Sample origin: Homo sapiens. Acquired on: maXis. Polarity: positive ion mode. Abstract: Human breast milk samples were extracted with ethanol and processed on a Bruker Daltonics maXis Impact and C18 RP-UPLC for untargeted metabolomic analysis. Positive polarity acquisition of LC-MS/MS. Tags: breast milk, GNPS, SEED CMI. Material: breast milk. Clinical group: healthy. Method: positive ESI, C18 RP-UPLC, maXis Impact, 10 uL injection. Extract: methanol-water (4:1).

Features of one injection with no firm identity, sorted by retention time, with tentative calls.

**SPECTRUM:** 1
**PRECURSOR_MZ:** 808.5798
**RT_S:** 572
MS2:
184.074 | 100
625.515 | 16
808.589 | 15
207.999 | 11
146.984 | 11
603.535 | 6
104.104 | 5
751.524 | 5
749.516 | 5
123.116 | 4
Tentative composition C44H84NNaO8P+. Another ion of the same compound would help confirm this.

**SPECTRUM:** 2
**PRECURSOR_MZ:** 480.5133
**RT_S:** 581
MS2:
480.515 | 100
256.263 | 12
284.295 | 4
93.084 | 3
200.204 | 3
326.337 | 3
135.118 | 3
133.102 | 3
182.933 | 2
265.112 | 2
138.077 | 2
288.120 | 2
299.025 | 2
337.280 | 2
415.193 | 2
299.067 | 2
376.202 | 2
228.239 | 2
Assigned ions: 284.295 C18H38NO+, 256.263 C16H34NO+, 135.118 C10H15+. Tentative composition C32H66NO+.

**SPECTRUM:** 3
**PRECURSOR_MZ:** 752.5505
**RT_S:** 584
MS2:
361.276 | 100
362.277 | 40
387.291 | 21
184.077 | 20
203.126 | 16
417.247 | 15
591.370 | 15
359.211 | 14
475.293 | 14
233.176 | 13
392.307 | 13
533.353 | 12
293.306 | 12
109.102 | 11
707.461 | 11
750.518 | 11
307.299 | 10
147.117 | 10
Fragments with one fitting formula: 147.117 C11H15+.

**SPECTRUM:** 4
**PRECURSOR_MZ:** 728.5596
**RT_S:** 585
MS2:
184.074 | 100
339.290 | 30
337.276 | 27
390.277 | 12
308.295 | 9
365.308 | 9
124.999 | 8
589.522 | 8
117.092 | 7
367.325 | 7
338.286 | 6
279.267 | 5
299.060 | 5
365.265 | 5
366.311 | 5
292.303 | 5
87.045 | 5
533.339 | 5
Peaks explained: 339.290 C21H39O3+, 184.074 C5H15NO4P+. Tentative composition C41H79NO7P+. Likely class: Glycerophospholipids.
